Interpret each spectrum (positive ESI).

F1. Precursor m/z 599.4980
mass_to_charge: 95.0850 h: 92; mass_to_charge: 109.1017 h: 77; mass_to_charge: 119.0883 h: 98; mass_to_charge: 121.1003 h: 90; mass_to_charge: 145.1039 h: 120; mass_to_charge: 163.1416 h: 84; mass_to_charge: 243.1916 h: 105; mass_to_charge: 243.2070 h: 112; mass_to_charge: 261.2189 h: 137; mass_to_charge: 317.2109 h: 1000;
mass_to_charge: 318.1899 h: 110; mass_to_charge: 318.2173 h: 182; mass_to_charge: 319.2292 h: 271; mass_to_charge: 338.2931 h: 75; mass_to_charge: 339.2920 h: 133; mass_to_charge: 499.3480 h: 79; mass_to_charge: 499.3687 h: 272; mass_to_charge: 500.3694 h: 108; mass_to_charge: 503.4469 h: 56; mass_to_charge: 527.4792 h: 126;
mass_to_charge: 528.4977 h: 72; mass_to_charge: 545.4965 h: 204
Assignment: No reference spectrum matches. No confident formula. By mass alone: 109.1017 C8H13+. Eluted at 8.3 min.

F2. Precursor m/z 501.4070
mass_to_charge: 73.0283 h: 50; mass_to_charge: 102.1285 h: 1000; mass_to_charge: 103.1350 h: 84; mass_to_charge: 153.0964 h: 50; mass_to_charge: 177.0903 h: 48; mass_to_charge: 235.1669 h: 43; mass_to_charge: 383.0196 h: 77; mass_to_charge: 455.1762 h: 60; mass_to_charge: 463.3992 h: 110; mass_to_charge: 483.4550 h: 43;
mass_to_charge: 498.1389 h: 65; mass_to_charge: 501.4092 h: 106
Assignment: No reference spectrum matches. Tentative formulas, best first: C31H53N2O3+, score 0.16. By mass alone: 102.1285 C6H16N+, 73.0283 C3H5O2+. Eluted at 8.3 min.

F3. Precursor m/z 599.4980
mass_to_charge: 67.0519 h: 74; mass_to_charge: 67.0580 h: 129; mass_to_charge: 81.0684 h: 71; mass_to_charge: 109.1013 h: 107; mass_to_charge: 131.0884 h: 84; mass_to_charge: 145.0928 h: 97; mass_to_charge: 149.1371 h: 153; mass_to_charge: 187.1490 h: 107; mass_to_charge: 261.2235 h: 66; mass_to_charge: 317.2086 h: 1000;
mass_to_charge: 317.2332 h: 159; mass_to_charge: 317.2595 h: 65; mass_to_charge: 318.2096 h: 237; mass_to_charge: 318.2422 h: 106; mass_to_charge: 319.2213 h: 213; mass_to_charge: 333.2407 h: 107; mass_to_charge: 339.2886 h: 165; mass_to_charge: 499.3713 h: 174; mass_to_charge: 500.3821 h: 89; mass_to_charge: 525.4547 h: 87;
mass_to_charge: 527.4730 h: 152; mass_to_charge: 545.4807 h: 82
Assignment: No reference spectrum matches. No confident formula. By mass alone: 109.1013 C8H13+. Eluted at 8.3 min.

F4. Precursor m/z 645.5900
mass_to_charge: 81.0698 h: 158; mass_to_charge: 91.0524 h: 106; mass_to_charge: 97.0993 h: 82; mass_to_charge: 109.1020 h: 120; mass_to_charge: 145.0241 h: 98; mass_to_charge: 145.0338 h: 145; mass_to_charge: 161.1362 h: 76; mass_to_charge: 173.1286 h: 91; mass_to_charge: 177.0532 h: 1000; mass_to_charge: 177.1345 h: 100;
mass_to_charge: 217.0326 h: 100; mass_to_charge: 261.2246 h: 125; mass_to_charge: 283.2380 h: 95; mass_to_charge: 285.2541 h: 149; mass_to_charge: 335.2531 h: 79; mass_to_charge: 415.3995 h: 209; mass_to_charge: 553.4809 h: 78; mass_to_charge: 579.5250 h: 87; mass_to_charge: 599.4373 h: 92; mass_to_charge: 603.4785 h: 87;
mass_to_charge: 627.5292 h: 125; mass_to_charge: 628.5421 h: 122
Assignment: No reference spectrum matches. No confident formula. By mass alone: 109.1020 C8H13+, 81.0698 C6H9+. Eluted at 8.3 min.

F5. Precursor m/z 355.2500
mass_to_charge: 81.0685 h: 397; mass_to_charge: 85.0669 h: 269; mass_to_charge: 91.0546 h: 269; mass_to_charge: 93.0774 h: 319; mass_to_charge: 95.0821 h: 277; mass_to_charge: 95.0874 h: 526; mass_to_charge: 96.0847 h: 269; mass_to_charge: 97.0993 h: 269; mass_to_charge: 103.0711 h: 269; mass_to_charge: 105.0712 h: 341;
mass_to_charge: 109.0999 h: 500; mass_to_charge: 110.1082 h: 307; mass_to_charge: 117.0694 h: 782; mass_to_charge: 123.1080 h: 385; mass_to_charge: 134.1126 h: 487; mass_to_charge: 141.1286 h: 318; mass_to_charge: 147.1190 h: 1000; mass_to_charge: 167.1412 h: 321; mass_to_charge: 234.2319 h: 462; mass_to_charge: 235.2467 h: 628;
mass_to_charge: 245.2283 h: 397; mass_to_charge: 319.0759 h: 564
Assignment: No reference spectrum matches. No confident formula. By mass alone: 117.0694 C9H9+, 91.0546 C7H7+. Possible markers: 91.0546 (benzyl or tropylium). Eluted at 8.3 min.

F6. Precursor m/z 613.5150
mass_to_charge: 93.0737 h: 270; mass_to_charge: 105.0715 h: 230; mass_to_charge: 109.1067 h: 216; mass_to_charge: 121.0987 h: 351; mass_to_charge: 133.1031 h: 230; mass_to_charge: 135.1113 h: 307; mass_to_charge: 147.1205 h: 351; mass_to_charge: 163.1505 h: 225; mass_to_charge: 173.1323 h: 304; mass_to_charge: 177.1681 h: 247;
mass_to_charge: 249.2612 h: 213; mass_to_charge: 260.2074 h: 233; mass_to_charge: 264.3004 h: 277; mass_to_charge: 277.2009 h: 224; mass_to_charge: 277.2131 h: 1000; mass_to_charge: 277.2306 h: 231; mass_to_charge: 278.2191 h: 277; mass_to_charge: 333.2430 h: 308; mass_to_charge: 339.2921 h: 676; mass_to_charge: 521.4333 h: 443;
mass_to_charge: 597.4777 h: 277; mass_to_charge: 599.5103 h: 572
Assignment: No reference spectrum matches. No confident formula. By mass alone: 173.1323 C13H17+. Eluted at 8.3 min.

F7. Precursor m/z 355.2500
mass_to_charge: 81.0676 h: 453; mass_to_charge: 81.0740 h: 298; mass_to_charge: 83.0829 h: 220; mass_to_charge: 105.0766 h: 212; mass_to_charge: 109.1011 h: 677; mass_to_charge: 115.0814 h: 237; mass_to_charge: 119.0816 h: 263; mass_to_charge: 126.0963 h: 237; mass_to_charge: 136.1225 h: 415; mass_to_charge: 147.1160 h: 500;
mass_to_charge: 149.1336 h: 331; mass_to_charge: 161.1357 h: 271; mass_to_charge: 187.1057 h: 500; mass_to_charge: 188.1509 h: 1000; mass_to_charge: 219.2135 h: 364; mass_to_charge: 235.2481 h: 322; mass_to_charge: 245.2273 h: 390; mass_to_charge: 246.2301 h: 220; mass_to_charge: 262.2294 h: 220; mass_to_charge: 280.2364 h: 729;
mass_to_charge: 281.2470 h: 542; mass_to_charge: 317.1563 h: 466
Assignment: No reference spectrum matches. No confident formula. By mass alone: 119.0816 C4H11N2O2+, 109.1011 C8H13+. Eluted at 8.4 min.

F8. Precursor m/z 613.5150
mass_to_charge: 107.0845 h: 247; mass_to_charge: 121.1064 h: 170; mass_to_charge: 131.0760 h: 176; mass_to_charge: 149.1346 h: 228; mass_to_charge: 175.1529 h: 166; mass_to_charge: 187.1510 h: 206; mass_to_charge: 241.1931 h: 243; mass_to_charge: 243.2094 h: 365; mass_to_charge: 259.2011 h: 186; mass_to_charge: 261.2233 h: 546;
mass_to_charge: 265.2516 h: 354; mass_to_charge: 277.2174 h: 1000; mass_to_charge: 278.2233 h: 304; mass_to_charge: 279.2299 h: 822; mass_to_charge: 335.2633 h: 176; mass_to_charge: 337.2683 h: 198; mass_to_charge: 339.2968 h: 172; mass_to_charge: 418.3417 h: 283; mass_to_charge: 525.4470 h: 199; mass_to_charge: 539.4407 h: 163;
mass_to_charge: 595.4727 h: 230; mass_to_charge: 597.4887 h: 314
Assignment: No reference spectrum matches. No confident formula. Eluted at 8.4 min.

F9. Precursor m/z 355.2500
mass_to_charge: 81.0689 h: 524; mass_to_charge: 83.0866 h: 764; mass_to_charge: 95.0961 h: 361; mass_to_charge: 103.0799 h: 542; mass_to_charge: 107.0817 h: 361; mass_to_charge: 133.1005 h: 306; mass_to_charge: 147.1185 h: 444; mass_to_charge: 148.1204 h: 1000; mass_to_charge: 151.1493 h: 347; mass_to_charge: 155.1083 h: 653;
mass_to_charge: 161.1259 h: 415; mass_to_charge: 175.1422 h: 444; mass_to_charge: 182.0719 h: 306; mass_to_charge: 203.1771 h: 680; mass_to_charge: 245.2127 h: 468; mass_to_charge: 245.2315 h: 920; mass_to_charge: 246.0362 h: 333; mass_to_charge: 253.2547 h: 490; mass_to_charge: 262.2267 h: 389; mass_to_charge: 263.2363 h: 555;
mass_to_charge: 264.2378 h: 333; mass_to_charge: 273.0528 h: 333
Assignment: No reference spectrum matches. No confident formula. By mass alone: 107.0817 C3H11N2O2+. Eluted at 8.4 min.

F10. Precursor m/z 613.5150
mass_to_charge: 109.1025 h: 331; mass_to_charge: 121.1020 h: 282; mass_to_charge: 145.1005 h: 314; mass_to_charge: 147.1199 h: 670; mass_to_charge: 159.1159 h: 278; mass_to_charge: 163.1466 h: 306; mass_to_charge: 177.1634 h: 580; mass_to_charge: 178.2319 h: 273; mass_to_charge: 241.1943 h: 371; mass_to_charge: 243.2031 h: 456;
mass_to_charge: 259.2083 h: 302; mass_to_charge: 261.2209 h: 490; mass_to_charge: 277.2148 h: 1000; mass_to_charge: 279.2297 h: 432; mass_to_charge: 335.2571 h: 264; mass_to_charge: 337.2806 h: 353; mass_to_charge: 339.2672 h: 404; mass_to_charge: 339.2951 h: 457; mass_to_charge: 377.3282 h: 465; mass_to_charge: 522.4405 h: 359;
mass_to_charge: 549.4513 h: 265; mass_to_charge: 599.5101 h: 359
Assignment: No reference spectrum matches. No confident formula. By mass alone: 121.1020 C9H13+. Eluted at 8.4 min.

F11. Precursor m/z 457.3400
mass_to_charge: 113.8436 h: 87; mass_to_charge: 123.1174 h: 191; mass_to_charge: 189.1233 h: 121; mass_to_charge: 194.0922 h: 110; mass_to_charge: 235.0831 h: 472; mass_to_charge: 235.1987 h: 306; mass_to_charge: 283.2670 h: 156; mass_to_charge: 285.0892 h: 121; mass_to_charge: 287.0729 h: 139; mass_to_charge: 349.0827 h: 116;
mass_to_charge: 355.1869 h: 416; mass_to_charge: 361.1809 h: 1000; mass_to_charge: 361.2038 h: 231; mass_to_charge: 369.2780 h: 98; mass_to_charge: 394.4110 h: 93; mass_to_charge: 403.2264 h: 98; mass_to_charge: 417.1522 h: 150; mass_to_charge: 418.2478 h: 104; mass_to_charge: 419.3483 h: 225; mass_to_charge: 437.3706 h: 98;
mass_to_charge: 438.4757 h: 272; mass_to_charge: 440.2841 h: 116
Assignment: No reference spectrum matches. No confident formula. By mass alone: 123.1174 C9H15+. Eluted at 8.4 min.

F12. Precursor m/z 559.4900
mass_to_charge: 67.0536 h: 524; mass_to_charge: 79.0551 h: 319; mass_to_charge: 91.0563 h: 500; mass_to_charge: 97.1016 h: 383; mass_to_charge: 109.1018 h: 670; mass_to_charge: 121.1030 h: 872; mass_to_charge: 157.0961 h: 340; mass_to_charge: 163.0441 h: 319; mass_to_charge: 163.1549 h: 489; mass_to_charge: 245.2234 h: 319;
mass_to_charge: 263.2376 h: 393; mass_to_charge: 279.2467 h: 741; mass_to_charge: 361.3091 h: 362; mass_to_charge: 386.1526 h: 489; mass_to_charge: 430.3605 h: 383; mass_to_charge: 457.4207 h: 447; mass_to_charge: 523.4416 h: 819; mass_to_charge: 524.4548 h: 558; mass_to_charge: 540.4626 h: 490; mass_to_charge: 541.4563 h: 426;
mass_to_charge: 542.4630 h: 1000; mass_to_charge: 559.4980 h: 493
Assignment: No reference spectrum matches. No confident formula. Mass differences fit NH3 to 542.4630. By mass alone: 109.1018 C8H13+, 97.1016 C7H13+, 79.0551 C6H7+. Eluted at 8.4 min.

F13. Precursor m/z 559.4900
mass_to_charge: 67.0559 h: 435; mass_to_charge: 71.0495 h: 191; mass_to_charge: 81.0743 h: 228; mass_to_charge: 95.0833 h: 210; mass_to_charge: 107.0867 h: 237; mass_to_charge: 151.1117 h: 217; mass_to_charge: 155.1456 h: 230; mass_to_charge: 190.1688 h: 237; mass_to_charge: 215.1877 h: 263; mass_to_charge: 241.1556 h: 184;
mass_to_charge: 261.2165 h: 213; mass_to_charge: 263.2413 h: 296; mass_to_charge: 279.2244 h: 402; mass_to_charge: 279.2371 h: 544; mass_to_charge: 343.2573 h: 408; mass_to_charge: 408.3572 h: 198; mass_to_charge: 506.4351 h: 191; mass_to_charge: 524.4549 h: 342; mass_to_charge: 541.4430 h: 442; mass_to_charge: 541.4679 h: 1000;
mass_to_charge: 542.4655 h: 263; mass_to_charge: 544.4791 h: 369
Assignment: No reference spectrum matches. No confident formula. By mass alone: 71.0495 C4H7O+. Eluted at 8.4 min.

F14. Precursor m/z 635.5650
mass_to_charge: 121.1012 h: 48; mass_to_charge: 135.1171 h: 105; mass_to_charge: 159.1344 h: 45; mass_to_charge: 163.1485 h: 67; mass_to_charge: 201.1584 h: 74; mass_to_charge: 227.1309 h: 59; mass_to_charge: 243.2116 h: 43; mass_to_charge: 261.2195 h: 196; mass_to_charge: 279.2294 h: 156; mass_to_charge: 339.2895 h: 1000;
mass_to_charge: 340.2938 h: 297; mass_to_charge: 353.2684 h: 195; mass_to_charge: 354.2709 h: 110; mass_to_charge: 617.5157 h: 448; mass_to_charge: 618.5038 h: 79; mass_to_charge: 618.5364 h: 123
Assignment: Best ion formula, uncertain: C40H75O5+. A better scan would help confirm this. Eluted at 8.4 min.

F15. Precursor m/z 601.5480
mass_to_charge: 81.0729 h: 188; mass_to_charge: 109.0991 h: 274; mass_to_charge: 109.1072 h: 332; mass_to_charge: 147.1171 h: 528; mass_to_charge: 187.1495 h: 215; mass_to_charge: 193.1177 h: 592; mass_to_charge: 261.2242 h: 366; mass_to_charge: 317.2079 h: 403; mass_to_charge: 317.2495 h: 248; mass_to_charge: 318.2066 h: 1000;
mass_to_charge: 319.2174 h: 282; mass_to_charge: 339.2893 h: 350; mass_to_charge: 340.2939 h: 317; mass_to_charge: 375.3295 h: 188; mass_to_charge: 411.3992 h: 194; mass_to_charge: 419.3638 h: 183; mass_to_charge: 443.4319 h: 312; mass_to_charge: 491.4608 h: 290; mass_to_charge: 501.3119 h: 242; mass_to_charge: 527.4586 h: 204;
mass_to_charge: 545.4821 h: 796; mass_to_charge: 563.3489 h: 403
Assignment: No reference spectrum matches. No confident formula. By mass alone: 147.1171 C11H15+. Eluted at 8.4 min.

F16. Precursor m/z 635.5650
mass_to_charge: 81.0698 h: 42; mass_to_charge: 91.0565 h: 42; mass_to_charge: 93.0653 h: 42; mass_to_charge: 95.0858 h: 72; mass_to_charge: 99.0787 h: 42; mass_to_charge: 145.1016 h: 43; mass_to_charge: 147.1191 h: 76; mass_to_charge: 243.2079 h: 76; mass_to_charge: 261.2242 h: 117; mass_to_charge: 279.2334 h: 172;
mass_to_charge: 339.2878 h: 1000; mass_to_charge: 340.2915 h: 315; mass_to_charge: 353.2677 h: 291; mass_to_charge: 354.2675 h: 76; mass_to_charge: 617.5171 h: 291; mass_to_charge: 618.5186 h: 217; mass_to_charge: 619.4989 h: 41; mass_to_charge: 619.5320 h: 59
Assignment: Best ion formula, uncertain: C40H75O5+. A better scan would help confirm this. Eluted at 8.4 min.

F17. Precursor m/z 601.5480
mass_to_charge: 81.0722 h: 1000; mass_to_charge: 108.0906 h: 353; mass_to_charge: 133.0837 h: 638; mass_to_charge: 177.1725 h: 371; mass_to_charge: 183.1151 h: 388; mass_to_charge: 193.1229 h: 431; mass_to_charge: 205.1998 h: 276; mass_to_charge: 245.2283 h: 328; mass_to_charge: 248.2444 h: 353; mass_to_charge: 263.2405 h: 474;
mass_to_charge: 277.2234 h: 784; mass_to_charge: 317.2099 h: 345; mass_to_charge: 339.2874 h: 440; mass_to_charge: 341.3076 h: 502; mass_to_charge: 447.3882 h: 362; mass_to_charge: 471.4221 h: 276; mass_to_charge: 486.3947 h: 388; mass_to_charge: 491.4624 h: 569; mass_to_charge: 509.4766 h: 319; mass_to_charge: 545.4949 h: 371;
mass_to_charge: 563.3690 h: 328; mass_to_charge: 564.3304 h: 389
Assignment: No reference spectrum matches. No confident formula. Eluted at 8.4 min.

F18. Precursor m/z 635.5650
mass_to_charge: 81.0703 h: 48 assignment: C6H9+; mass_to_charge: 95.0833 h: 40; mass_to_charge: 109.0990 h: 40; mass_to_charge: 121.1012 h: 50 assignment: C9H13+; mass_to_charge: 147.1153 h: 81; mass_to_charge: 149.1319 h: 49 assignment: C11H17+; mass_to_charge: 165.1272 h: 48 assignment: C11H17O+; mass_to_charge: 177.1615 h: 43; mass_to_charge: 181.1523 h: 48; mass_to_charge: 195.1392 h: 57 assignment: C12H19O2+;
mass_to_charge: 243.2057 h: 52; mass_to_charge: 261.2216 h: 112 assignment: C18H29O+; mass_to_charge: 279.2352 h: 192; mass_to_charge: 280.2237 h: 46; mass_to_charge: 339.2896 h: 1000 assignment: C21H39O3+; mass_to_charge: 340.2950 h: 182; mass_to_charge: 353.2694 h: 347 assignment: C21H37O4+; mass_to_charge: 354.2728 h: 50; mass_to_charge: 617.4999 h: 245; mass_to_charge: 617.5300 h: 301;
mass_to_charge: 618.5124 h: 256
Assignment: Best ion formula, uncertain: C40H75O5+. A better scan would help confirm this. Estimated probability 0.68. Eluted at 8.4 min.

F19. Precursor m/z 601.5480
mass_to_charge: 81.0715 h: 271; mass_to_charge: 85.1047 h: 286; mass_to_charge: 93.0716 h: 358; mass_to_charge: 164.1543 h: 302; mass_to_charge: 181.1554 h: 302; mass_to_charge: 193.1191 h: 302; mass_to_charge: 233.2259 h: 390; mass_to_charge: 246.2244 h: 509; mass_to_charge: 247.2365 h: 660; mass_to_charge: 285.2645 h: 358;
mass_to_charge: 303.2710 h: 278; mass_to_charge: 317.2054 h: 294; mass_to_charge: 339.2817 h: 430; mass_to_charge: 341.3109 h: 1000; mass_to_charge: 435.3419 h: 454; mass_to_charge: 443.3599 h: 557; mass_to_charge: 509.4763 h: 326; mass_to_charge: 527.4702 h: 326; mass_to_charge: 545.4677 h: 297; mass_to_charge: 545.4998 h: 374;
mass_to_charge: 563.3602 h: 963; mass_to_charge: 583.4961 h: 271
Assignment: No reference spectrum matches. No confident formula. Eluted at 8.4 min.

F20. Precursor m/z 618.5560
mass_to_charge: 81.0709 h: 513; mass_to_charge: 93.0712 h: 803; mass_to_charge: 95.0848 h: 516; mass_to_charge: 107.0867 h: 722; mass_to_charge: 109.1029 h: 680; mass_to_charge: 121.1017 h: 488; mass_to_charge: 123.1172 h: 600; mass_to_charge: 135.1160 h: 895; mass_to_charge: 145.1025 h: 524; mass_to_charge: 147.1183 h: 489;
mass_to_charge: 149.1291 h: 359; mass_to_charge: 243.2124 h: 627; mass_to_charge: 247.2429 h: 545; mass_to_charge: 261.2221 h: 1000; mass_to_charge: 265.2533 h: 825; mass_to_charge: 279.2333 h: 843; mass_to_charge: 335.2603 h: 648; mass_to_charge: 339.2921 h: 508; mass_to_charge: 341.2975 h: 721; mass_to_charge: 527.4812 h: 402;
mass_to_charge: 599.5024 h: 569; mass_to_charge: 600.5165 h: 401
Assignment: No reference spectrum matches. No confident formula. By mass alone: 149.1291 C6H17N2O2+, 123.1172 C9H15+, 121.1017 C9H13+. Eluted at 8.4 min.

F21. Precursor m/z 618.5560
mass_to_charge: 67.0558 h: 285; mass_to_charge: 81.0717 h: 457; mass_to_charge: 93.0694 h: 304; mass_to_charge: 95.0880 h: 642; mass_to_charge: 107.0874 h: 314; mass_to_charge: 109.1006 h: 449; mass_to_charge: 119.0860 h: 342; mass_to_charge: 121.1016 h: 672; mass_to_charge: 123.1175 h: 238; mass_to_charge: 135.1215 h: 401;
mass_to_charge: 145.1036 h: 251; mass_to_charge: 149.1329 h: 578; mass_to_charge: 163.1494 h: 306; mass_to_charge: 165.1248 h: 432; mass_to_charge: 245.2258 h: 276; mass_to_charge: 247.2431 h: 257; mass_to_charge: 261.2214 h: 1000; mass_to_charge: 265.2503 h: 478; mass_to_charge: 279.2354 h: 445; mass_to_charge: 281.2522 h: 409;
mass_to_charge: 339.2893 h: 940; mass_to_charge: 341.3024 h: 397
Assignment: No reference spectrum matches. No confident formula. By mass alone: 149.1329 C11H17+, 123.1175 C9H15+, 121.1016 C9H13+, 119.0860 C9H11+, 93.0694 C7H9+. Eluted at 8.4 min.

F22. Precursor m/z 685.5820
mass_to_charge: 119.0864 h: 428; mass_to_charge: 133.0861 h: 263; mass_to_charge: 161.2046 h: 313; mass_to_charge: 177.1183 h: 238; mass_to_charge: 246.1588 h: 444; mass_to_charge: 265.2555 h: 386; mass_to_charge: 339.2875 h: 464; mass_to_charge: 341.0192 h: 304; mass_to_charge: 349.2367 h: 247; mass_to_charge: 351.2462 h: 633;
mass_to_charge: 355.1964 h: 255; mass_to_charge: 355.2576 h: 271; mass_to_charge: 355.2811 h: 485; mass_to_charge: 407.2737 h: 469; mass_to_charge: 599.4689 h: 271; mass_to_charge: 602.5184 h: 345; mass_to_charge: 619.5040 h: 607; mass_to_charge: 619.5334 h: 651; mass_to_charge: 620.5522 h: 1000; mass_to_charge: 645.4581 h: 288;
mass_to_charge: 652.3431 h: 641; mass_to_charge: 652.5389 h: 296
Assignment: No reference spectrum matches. No confident formula. By mass alone: 133.0861 C6H13O3+, 119.0864 C9H11+. Possible markers: 133.0861 (polyethylene glycol unit). Eluted at 8.4 min.

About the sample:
Source: Lecanicillium psalliotae
MS platform: Xevo TQ MS
This injection: strain: H35; medium: white rice
Title: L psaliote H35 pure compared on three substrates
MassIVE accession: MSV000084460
